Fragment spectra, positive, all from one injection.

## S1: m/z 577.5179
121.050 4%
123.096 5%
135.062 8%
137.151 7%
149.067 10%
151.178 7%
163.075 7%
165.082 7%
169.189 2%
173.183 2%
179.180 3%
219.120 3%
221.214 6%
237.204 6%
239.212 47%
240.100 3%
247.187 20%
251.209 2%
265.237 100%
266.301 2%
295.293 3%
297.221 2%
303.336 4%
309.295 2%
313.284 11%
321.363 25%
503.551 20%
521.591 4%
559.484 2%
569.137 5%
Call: Ion formula probably C37H69O4+. A better scan would help confirm this. Retention 72.1 min.

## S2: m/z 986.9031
575.536 2%
603.575 53% [C40H75O3+]
631.608 9%
659.632 10% [C44H83O3+]
687.669 100% [C46H87O3+]
715.701 2%
969.941 27%
Call: Ion formula probably C63H120NO6+. Retention 72.2 min.

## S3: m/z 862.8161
184.099 4%
235.950 19%
533.875 4%
535.528 4%
537.634 5%
538.714 2%
549.701 7%
551.513 3%
561.577 6%
563.606 100% [C39H79O+]
564.489 2%
565.614 16%
575.571 19% [C39H75O2+]
577.640 83%
579.710 3%
589.616 65%
591.653 25%
593.817 4%
602.739 4%
603.710 15%
605.617 16% [C41H81O2+]
606.678 3%
617.563 6%
634.859 3%
649.728 9%
747.679 12% [C48H91O5+]
748.648 4%
777.742 2%
803.700 2%
844.773 12%
845.841 38%
Call: Ion formula probably C55H108NO5+. A better scan would help confirm this. Retention 71.9 min.

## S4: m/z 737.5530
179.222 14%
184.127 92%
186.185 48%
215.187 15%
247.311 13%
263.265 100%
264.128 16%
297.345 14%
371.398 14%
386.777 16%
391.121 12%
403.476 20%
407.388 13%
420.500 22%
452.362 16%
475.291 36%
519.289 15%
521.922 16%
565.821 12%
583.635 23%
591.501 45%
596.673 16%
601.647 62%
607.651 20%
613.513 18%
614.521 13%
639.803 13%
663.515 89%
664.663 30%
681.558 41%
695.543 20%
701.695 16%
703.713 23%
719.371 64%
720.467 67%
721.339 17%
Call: Precursor loses C2H2O to 695.543, C6H10O4 to 591.501. Retention 71.8 min.

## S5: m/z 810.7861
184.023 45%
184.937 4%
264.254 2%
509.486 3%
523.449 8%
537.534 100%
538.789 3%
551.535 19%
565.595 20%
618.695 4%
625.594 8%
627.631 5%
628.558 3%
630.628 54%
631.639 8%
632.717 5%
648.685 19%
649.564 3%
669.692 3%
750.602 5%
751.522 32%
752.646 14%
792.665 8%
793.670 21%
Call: Ion formula probably C51H104NO5+. Retention 71.7 min.

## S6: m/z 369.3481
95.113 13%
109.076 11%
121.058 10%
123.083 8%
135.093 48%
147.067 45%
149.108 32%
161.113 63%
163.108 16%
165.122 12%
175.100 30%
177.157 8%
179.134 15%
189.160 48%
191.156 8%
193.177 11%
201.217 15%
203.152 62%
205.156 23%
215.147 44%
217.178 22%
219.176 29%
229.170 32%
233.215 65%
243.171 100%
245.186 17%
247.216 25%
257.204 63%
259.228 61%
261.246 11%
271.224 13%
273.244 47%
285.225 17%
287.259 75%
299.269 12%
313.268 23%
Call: Ion formula C27H45+; adduct and structure open. A better scan would help confirm this. Much of the strong signal is not assigned to this ion. Retention 72.0 min.

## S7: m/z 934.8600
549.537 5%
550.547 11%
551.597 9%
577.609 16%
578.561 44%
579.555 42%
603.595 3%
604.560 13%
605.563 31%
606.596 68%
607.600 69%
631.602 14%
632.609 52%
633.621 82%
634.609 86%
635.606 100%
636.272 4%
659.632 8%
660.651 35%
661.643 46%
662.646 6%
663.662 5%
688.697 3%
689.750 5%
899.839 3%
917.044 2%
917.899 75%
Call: Ion formula probably C59H114NO6+. What was isolated is the M+2 isotope of that ion. Retention 71.4 min.

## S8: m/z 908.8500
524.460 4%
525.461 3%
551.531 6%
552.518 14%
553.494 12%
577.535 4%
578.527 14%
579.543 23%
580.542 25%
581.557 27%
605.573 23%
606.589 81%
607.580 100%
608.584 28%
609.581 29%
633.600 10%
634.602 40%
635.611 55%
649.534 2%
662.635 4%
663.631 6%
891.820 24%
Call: Ion formula probably C57H112NO6+. What was isolated is the M+2 isotope of that ion. Retention 71.7 min.

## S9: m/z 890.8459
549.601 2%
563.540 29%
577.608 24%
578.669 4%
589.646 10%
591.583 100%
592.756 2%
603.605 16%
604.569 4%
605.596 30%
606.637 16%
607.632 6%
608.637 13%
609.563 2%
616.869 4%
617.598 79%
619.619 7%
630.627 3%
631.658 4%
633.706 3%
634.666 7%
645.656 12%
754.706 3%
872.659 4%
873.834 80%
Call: Ion formula probably C57H112NO5+. A better scan would help confirm this. Retention 72.0 min.

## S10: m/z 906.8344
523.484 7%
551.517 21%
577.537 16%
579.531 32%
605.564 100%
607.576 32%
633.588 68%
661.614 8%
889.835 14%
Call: Ion formula probably C57H112NO6+. A better scan would help confirm this. Retention 71.6 min.

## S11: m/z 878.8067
549.522 2%
551.503 8% [C35H67O4+]
577.549 93% [C38H73O3+]
578.559 8%
579.575 100% [C38H75O3+]
604.600 3%
605.574 75%
606.307 3%
607.590 5%
861.804 11%
Call: Ion formula probably C55H108NO6+. A better scan would help confirm this. Retention 71.3 min.

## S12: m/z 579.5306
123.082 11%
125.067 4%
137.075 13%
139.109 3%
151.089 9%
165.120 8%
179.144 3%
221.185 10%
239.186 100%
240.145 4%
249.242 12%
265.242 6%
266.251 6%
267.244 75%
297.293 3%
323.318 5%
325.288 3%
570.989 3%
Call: Ion formula C37H71O4+; adduct and structure open. A better scan would help confirm this. Retention 71.5 min.

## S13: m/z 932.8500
549.529 19%
577.555 73% [C38H73O3+]
603.586 4%
605.574 76%
606.277 3%
631.629 43%
633.611 100% [C42H81O3+]
634.256 5%
659.638 66% [C44H83O3+]
660.427 2%
661.662 4%
687.666 11% [C46H87O3+]
897.883 2%
915.875 46%
932.856 5% [C59H114NO6+ (precursor)]
Call: Ion formula probably C59H114NO6+. Retention 71.2 min.

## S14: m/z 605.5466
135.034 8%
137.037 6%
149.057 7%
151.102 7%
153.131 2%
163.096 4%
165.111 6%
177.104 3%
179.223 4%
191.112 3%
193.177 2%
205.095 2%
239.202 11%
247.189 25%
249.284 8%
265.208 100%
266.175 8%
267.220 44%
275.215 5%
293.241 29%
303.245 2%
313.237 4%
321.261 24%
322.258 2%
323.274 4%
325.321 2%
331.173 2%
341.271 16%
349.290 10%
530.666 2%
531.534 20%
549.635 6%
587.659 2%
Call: Ion formula probably C39H73O4+. A better scan would help confirm this. Retention 71.7 min.

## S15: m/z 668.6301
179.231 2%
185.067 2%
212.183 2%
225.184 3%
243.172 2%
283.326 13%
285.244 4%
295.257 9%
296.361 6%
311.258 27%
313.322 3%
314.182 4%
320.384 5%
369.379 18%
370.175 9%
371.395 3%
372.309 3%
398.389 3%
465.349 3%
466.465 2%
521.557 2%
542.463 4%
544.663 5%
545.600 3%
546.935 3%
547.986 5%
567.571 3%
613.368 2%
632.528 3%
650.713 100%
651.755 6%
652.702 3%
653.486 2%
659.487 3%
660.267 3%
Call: Ion formula probably C45H82NO2+. A better scan would help confirm this. Much of the strong signal is not assigned to this ion. Retention 72.1 min.

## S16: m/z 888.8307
240.271 3%
266.318 3%
268.331 9%
283.014 18%
283.990 4%
505.320 3%
537.556 13% [C36H73O2+]
565.658 33%
575.447 6%
577.553 6% [C38H73O3+]
587.611 7% [C41H79O+]
589.619 45% [C41H81O+]
591.676 6% [C42H87+]
593.704 2%
601.632 10% [C42H81O+]
603.599 100% [C41H79O2+]
604.889 3%
605.626 29% [C41H81O2+]
606.610 7% [C40H80NO2+]
615.665 42%
617.602 5%
627.717 5%
628.545 28%
629.541 4%
631.622 36%
643.705 2%
853.771 6%
871.034 8%
871.916 61%
Call: Ion formula probably C57H110NO5+. A better scan would help confirm this. Retention 71.8 min.

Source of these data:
Organism or sample type: Homo sapiens
MS platform: LTQ Orbitrap Velos
Preparation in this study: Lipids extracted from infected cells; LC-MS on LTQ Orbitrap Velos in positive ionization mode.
Sample: material: cells; time: 60 h post-infection; strain: 2B4; treatment: icSARS-CoV infection; method: lipidomics, positive ionization, LTQ Orbitrap Velos; dose: MOI 5
Title: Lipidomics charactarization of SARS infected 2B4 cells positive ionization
Keywords: proteomics
